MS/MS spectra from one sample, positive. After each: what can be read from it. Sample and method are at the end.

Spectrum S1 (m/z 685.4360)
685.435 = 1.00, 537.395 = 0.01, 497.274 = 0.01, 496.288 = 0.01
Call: Ion formula C42H63NaO4P+; adduct and structure open. Another ion of the same compound would help confirm this. RT 764 s.

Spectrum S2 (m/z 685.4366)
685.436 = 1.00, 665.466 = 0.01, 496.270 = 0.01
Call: Best ion formula, uncertain: C42H63NaO4P+. Another ion of the same compound would help confirm this. RT 766 s.

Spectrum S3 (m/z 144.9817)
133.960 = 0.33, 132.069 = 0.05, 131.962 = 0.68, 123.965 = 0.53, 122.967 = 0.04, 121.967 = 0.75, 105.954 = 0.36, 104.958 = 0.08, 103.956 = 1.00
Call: Likely inorganic or metal-containing ion. (p = 0.80). RT 786 s.

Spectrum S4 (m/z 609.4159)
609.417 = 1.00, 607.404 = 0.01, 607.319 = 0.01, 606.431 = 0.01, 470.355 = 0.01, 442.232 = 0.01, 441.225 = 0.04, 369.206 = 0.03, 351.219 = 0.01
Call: Formula candidates: C38H57O6+ (score 0.19, explains 70%). RT 736 s.

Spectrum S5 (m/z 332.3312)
332.331 = 1.00 <C23H42N+ precursor>, 241.272 = 0.15, 240.271 = 0.29 <C16H34N+>, 129.988 = 0.09, 121.094 = 0.07, 91.054 = 0.09 <C7H7+>
Call: [M]+ of C23H42N; probably Benzyl-dimethyl-tetradecylammonium, CCCCCCCCCCCCCC[N+](C)(C)Cc1ccccc1 or a near isomer. Likely class: Benzene and substituted derivatives. (p = 0.87). RT 845 s.
Candidates, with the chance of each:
Benzyl-dimethyl-tetradecylammonium, CCCCCCCCCCCCCC[N+](C)(C)Cc1ccccc1 as [M]+: 0.49
N-benzyl-14-methylpentadecan-1-amine, CC(C)CCCCCCCCCCCCCNCc1ccccc1 as [M+H]+: 0.09
N-benzylhexadecan-1-amine, CCCCCCCCCCCCCCCCNCc1ccccc1 as [M+H]+: 0.04
something else: 0.38

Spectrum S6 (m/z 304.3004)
304.298 = 1.00 <C21H38N+ precursor>, 281.060 = 0.10, 213.241 = 0.10, 212.237 = 0.28 <C14H30N+>, 153.126 = 0.11, 92.056 = 0.04, 91.054 = 0.13 <C7H7+>, 78.022 = 0.05
Call: Ion formula C21H38N+; adduct and structure open. Likely class: Benzene and substituted derivatives. A better scan would help confirm this. (p = 0.98). RT 808 s.

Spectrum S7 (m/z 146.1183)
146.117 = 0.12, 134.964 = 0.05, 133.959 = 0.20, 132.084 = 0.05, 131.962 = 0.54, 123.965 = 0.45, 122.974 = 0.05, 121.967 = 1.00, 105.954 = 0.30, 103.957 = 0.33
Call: Likely inorganic or metal-containing ion. (p = 0.80). RT 767 s.

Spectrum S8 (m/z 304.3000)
304.302 = 1.00 <C21H38N+ precursor>, 302.147 = 0.05, 254.043 = 0.05, 249.191 = 0.04, 213.236 = 0.06, 212.239 = 0.30 <C14H30N+>, 91.056 = 0.04 <C7H7+>
Call: Ion formula C21H38N+; adduct and structure open. Likely class: Benzene and substituted derivatives. A better scan would help confirm this. (p = 0.98). RT 776 s.

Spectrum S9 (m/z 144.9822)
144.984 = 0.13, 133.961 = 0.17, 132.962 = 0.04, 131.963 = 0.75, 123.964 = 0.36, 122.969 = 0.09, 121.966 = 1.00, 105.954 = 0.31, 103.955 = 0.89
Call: Likely inorganic or metal-containing ion. (p = 0.80). RT 705 s.

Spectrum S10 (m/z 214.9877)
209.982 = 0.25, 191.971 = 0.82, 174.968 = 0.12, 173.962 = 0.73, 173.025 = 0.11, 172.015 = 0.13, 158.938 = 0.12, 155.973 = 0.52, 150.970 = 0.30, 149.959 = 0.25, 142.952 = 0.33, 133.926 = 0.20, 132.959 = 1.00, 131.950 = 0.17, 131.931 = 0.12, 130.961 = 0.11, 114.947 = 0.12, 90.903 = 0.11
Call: Likely inorganic or metal-containing ion. (p = 0.80). RT 861 s.

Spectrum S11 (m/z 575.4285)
575.430 = 1.00 <C33H60NaO6+ precursor>, 573.428 = 0.01, 465.322 = 0.01, 464.306 = 0.06, 463.302 = 0.17 <C25H44NaO6+>, 353.181 = 0.01, 352.183 = 0.02, 351.178 = 0.04 <C17H28NaO6+>, 333.168 = 0.01, 290.074 = 0.01, 289.742 = 0.01, 278.167 = 0.01
Call: Likely formula C33H60O6 ([M+Na]+, ion C33H60NaO6+). A better scan would help confirm this. (p = 0.72). RT 719 s.
Candidates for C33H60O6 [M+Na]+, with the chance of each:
tris(2-ethylhexyl) cyclohexane-1,2,4-tricarboxylate, CCCCC(CC)COC(=O)C1CCC(C(=O)OCC(CC)CCCC)C(C(=O)OCC(CC)CCCC)C1: 0.22
tris(2-ethylhexyl) cyclohexane-1,3,5-tricarboxylate, CCCCC(CC)COC(=O)C1CC(C(=O)OCC(CC)CCCC)CC(C(=O)OCC(CC)CCCC)C1: 0.07
tris(2-ethylhexyl) cyclohexane-1,2,3-tricarboxylate, CCCCC(CC)COC(=O)C1CCCC(C(=O)OCC(CC)CCCC)C1C(=O)OCC(CC)CCCC: 0.03
something else: 0.68

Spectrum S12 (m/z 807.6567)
807.659 = 0.27 <C44H92N2O8P+ precursor>, 805.528 = 0.05, 735.425 = 0.07, 621.564 = 0.06 <C36H78O5P+>, 575.501 = 0.06, 481.226 = 0.10, 196.072 = 0.05 <C6H15NO4P+>, 186.084 = 0.12, 185.076 = 0.15, 184.074 = 1.00 <C5H15NO4P+>, 173.031 = 0.08, 168.066 = 0.06 <C8H10NO3+>, 159.117 = 0.07 <C12H15+>, 125.001 = 0.07, 98.985 = 0.06 <H4O4P+>, 78.886 = 0.09
Call: Likely formula C44H88NO8P ([M+NH4]+, ion C44H92N2O8P+). A better scan would help confirm this. (p = 0.75). RT 854 s.

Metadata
Source: Tunicata
Mass spectrometer: Bruker Maxis qTOF
Preparation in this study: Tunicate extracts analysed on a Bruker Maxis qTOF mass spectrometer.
Method: Bruker Maxis qTOF
Setting: South Africa marine collection
Material: tunicate extract
Dataset: South African Tunicate Collection
Tags: Tunicates
